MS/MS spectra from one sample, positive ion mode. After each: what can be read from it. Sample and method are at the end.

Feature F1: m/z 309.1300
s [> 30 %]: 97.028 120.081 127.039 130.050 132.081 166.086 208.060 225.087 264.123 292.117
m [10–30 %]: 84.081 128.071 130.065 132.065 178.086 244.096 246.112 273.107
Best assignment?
Tentative composition C11H21N2O8+. This scan alone may not settle the call. Confidence 0.72. Retention 0.5 min.
Chance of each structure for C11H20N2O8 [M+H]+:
  NC(=O)CCC(NCC(=O)C(O)C(O)C(O)CO)C(=O)O (0.30)
  none of these (0.70)
Peak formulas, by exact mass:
  m/z 273.107 C11H17N2O6+ (loss of 2 H2O)
  m/z 225.087 C10H13N2O4+ (loss of CH8O4)
  m/z 208.060 C10H10NO4+
  m/z 178.086 C10H12NO2+
  m/z 166.086 C9H12NO2+
  m/z 132.081 C9H10N+
  m/z 132.065 C5H10NO3+
  m/z 130.065 C9H8N+
  m/z 130.050 C5H8NO3+
  m/z 128.071 C6H10NO2+
  m/z 127.039 C6H7O3+
  m/z 120.081 C8H10N+
  m/z 97.028 C5H5O2+
  m/z 84.081 C5H10N+

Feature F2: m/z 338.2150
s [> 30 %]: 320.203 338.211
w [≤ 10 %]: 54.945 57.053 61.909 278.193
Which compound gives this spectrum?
Formula candidates: C19H32NO2S+ (66% of fragment height). If right, neutral C19H31NO2S, [M+H]+. Under C19H32NO2S+: peaks explained: 320.203 C19H30NOS+, 278.193 C17H28NS+. Mass differences fit H2O to 320.203. Retention 5.7 min.

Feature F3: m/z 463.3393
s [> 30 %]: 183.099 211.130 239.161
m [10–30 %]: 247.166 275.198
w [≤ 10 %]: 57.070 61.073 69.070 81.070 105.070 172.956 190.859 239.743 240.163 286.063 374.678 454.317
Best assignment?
Formula candidates: C26H48NaO5+ (71% of fragment height). Small ions: 105.070 C8H9+, 81.070 C6H9+, 69.070 C5H9+, 57.070 C4H9+. Retention 8.2 min.

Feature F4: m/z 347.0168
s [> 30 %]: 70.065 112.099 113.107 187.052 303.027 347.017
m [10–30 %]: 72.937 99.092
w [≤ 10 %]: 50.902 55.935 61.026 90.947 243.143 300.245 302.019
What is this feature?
Probably not a sample metabolite as such: iron adduct ion, FeC10H15N2O8+. Confidence 0.70. Retention 0.9 min.

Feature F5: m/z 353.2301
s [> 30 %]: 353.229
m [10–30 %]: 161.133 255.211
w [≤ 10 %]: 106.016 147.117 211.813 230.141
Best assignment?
Small ions: 161.133 C12H17+, 147.117 C11H15+. Retention 4.4 min.

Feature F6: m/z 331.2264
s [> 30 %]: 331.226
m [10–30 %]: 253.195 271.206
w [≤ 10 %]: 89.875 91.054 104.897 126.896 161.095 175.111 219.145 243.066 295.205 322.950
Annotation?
Ion C21H31O3+, likely [M+H]+ of C21H30O3; structure open. Confidence 0.80. Retention 3.5 min.
Chance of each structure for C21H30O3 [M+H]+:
  Trestolone acetate, CC(=O)OC1CCC2C3C(C)CC4=CC(=O)CCC4C3CCC12C (0.32)
  Dehydroepiandrosterone acetate, CC(=O)OC1CCC2(C)C(=CCC3C4CCC(=O)C4(C)CCC32)C1 (0.18)
  CC(=O)OC1CCC2(C)C(CCC3C4=CCC(=O)C4(C)CCC32)C1 (0.14)
  none of these (0.36)
Peak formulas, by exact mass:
  m/z 331.226 C21H31O3+ precursor
  m/z 295.205 C21H27O+ (loss of 2 H2O)
  m/z 271.206 C19H27O+ (loss of C2H4O2)
  m/z 253.195 C19H25+ (loss of C2H6O3)
  m/z 175.111 C12H15O+
  m/z 161.095 C11H13O+
  m/z 91.054 C7H7+

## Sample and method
Organism or sample type: Homo sapiens
Acquired on: Q Exactive
Sampling clock time: 5:20
Time: Visit1
Clinical group: sleep deprivation
Material: blood plasma
Extract: methanol-water (4:1)
Method: C18 positive mode Q Exactive
Data set: ONR Primary - Human-Plasma
Accession: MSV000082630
